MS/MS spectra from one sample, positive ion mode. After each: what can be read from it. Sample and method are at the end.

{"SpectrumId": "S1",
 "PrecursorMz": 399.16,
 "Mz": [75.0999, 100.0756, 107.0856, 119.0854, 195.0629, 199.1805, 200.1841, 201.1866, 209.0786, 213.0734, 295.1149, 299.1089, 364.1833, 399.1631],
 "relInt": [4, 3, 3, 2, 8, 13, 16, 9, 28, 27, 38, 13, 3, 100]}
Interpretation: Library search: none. Formula: undetermined. Small ions: 119.0854 C9H11+, 107.0856 C8H11+, 100.0756 C5H10NO+. Eluted at 450 s.

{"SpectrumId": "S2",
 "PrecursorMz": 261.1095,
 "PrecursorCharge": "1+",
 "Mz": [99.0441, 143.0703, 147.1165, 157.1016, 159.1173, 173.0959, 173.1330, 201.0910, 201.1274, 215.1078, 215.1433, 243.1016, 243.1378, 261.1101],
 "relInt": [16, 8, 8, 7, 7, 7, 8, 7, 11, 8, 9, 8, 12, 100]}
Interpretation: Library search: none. Formula: undetermined. Small ions: 159.1173 C12H15+, 147.1165 C11H15+, 143.0703 C7H11O3+, 99.0441 C5H7O2+. Eluted at 449 s.

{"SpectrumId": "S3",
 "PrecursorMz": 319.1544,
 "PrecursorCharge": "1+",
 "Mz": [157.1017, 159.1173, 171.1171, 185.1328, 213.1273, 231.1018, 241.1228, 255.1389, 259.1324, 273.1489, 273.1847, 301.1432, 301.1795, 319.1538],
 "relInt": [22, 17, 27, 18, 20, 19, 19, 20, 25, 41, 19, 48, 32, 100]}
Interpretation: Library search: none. Formula: undetermined. Small ions: 171.1171 C13H15+, 159.1173 C12H15+, 157.1017 C12H13+. Eluted at 472 s.

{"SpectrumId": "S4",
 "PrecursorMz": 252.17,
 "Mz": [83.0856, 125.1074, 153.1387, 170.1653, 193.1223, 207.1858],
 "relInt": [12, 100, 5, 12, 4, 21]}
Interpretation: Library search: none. Formula: undetermined. Small ions: 170.1653 C9H20N3+, 125.1074 C7H13N2+, 83.0856 C6H11+. Eluted at 451 s.

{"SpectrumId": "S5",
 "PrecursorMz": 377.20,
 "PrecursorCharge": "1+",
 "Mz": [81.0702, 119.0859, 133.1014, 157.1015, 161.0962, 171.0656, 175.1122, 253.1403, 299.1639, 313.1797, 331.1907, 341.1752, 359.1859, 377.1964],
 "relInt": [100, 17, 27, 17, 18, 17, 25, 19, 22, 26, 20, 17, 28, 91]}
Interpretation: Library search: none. Formula: undetermined. Small ions: 171.0656 C8H11O4+, 157.1015 C12H13+, 133.1014 C10H13+, 119.0859 C9H11+, 81.0702 C6H9+. Eluted at 465 s.

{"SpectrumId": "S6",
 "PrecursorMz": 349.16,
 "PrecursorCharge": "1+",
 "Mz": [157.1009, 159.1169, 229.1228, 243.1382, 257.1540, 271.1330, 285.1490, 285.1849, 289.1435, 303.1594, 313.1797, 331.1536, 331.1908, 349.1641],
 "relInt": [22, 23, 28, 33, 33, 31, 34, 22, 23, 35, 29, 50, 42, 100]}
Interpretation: Reads as calcium adduct ion (CaC14H31NO4S+). Estimated probability 0.56. Eluted at 448 s.

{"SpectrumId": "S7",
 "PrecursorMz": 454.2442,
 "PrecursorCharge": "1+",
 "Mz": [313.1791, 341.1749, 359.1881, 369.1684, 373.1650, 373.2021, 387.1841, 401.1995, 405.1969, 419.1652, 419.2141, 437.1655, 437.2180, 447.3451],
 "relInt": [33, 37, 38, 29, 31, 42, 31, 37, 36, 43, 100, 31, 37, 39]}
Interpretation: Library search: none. Formula: undetermined. Eluted at 459 s.

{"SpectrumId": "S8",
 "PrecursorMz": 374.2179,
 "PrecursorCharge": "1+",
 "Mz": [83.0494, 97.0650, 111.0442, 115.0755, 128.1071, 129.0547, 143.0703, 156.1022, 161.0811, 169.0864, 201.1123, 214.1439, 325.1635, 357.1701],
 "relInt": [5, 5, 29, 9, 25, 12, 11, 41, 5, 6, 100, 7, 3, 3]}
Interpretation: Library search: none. Formula: undetermined. Small ions: 169.0864 C9H13O3+, 161.0811 C7H13O4+, 156.1022 C8H14NO2+, 143.0703 C7H11O3+, 129.0547 C6H9O3+, 128.1071 C7H14NO+, 115.0755 C6H11O2+, 111.0442 C6H7O2+, 83.0494 C5H7O+. Eluted at 457 s.

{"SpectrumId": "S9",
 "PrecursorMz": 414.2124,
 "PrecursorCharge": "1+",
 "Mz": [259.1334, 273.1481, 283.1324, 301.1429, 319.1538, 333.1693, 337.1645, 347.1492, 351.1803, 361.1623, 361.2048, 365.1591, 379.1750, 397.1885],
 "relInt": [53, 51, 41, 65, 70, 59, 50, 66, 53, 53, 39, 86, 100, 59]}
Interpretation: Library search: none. Formula: undetermined. Eluted at 445 s.

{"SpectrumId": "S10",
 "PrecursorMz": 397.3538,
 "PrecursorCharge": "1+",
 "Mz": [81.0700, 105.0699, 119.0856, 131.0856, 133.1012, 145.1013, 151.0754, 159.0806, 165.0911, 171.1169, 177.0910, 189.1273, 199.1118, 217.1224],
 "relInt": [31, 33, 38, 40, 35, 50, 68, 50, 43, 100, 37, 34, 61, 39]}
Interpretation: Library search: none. Formula: undetermined. Small ions: 171.1169 C13H15+, 145.1013 C11H13+, 133.1012 C10H13+, 131.0856 C10H11+, 119.0856 C9H11+, 105.0699 C8H9+, 81.0700 C6H9+. Eluted at 452 s.

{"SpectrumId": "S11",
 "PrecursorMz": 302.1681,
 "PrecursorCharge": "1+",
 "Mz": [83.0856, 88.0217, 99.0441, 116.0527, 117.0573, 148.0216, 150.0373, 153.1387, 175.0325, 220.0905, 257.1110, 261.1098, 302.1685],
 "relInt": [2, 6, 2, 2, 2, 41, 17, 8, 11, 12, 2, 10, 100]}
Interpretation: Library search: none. Formula: undetermined. Small ions: 99.0441 C5H7O2+. Eluted at 452 s.

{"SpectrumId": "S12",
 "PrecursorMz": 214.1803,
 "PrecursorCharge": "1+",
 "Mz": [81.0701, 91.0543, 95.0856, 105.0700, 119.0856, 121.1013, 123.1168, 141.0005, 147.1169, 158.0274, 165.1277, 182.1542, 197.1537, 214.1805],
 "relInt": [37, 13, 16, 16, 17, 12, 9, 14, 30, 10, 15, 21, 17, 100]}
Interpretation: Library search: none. Formula: undetermined. Small ions: 123.1168 C9H15+, 95.0856 C7H11+, 81.0701 C6H9+. Eluted at 460 s.

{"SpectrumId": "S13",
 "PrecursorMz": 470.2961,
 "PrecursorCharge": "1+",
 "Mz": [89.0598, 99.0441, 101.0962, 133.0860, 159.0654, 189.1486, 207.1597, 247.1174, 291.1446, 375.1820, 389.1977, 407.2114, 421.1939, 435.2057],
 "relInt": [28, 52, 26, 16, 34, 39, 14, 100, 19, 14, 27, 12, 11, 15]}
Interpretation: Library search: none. Formula: undetermined. Small ions: 159.0654 C7H11O4+, 133.0860 C6H13O3+, 101.0962 C6H13O+, 99.0441 C5H7O2+, 89.0598 C4H9O2+. Often a marker: 133.0860 (polyethylene glycol unit), 89.0598 (polyethylene glycol unit); isomers are possible. Eluted at 448 s.

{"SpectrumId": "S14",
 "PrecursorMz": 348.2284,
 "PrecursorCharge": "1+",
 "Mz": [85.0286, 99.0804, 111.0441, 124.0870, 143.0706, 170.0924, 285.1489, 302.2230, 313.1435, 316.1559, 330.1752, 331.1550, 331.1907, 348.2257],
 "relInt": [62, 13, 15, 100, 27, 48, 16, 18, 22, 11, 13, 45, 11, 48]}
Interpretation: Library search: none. Formula: undetermined. Small ions: 170.0924 C7H12N3O2+, 143.0706 C7H11O3+, 124.0870 C6H10N3+, 111.0441 C6H7O2+, 99.0804 C6H11O+, 85.0286 C4H5O2+. Eluted at 442 s.

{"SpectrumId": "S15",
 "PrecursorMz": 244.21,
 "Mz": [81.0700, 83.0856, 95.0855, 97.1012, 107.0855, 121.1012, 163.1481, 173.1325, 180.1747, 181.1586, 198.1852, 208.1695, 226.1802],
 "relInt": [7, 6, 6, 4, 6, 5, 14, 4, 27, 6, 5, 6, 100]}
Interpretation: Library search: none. Formula: undetermined. Small ions: 83.0856 C6H11+. Eluted at 441 s.

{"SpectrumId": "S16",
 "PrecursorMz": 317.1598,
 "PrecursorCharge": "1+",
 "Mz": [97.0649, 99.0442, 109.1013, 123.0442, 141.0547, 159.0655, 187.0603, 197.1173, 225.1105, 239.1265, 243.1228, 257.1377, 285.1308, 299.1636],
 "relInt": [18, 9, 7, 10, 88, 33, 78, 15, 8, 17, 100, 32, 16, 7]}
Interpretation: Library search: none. Formula: undetermined. Small ions: 159.0655 C7H11O4+, 141.0547 C7H9O3+, 123.0442 C7H7O2+, 109.1013 C8H13+, 99.0442 C5H7O2+, 97.0649 C6H9O+. Eluted at 463 s.

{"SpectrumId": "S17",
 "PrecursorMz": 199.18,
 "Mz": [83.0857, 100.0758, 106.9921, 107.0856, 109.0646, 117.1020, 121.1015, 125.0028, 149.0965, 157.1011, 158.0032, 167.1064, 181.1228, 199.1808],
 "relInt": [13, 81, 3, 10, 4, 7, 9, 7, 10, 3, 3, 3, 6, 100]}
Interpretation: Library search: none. Formula: undetermined. Small ions: 117.1020 C5H13N2O+, 100.0758 C5H10NO+, 83.0857 C6H11+. Eluted at 467 s.

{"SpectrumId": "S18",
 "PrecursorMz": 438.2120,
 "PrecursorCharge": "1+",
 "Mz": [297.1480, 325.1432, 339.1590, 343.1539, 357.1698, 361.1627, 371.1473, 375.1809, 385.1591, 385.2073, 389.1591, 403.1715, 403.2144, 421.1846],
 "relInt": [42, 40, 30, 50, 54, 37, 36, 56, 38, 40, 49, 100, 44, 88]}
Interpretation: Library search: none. Formula: undetermined. Eluted at 447 s.

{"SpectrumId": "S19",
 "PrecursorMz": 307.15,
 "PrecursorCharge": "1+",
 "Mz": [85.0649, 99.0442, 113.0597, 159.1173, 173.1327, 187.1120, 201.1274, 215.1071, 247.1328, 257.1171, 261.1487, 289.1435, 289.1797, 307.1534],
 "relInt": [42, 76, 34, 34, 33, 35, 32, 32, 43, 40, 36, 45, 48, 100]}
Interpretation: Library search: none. Formula: undetermined. Small ions: 113.0597 C6H9O2+, 99.0442 C5H7O2+, 85.0649 C5H9O+. Eluted at 449 s.

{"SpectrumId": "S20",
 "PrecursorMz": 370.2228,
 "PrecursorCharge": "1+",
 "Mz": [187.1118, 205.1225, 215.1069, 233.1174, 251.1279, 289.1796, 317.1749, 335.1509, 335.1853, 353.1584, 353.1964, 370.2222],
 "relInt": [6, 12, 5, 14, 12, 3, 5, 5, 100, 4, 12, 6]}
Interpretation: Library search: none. Formula: undetermined. Eluted at 444 s.

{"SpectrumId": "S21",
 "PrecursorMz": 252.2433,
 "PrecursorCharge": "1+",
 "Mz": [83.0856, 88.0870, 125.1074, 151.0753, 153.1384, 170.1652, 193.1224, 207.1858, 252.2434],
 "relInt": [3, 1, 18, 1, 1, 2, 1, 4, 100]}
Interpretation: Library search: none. Formula: undetermined. Small ions: 170.1652 C9H20N3+, 125.1074 C7H13N2+, 83.0856 C6H11+. Eluted at 451 s.

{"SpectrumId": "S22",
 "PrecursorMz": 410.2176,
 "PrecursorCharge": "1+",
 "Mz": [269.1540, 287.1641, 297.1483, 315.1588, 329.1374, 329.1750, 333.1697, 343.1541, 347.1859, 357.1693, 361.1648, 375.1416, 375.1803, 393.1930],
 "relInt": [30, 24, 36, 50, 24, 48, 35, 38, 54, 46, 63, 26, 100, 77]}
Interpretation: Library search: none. Formula: undetermined. Eluted at 460 s.

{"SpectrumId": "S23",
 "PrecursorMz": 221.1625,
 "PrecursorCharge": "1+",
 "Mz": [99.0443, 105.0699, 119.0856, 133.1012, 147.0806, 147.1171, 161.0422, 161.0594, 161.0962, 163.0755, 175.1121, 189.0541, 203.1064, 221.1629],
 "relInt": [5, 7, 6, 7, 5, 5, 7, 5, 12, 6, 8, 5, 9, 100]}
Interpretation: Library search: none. Formula: undetermined. Eluted at 450 s.

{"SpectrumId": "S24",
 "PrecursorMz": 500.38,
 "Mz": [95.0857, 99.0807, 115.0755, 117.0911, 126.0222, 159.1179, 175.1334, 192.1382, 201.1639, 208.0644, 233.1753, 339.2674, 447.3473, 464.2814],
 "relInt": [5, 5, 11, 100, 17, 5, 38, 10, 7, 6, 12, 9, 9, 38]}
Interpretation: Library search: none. Formula: undetermined. Small ions: 117.0911 C6H13O2+, 115.0755 C6H11O2+, 99.0807 C6H11O+, 95.0857 C7H11+. Eluted at 468 s.

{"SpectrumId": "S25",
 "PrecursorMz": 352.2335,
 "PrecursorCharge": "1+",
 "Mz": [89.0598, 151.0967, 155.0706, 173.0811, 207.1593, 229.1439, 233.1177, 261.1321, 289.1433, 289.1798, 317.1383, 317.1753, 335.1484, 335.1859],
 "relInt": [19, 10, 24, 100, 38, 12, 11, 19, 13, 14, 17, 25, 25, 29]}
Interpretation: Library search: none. Formula: undetermined. Small ions: 151.0967 C6H15O4+, 89.0598 C4H9O2+. Often a marker: 89.0598 (polyethylene glycol unit); isomers are possible. Eluted at 454 s.

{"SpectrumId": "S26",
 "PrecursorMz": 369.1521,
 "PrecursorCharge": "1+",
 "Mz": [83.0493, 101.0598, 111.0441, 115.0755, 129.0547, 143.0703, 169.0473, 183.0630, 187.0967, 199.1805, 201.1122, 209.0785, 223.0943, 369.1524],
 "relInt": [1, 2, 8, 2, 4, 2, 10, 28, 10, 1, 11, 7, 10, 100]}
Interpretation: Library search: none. Formula: undetermined. Small ions: 143.0703 C7H11O3+, 129.0547 C6H9O3+, 115.0755 C6H11O2+, 111.0441 C6H7O2+, 101.0598 C5H9O2+, 83.0493 C5H7O+. Eluted at 450 s.

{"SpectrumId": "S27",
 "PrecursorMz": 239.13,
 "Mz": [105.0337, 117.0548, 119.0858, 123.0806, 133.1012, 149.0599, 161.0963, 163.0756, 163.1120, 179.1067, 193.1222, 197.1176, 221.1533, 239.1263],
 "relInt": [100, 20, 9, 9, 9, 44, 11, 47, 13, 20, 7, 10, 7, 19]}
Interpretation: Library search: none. Formula: undetermined. Small ions: 163.1120 C11H15O+, 133.1012 C10H13+, 119.0858 C9H11+. Eluted at 456 s.

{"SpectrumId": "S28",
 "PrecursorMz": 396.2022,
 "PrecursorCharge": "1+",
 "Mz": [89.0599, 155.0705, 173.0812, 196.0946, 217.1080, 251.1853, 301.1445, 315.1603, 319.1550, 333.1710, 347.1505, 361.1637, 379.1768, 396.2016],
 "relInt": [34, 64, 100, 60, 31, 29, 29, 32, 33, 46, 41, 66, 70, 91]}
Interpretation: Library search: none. Formula: undetermined. Small ions: 173.0812 C8H13O4+, 155.0705 C8H11O3+, 89.0599 C4H9O2+. Often a marker: 89.0599 (polyethylene glycol unit); isomers are possible. Eluted at 456 s.

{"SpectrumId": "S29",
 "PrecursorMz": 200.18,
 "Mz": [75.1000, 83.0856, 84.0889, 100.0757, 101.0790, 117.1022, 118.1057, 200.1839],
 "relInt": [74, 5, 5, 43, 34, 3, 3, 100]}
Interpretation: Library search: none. Formula: undetermined. Eluted at 451 s.

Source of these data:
Source given for the study: environmental samples
Acquired on: Q Exactive
Preparation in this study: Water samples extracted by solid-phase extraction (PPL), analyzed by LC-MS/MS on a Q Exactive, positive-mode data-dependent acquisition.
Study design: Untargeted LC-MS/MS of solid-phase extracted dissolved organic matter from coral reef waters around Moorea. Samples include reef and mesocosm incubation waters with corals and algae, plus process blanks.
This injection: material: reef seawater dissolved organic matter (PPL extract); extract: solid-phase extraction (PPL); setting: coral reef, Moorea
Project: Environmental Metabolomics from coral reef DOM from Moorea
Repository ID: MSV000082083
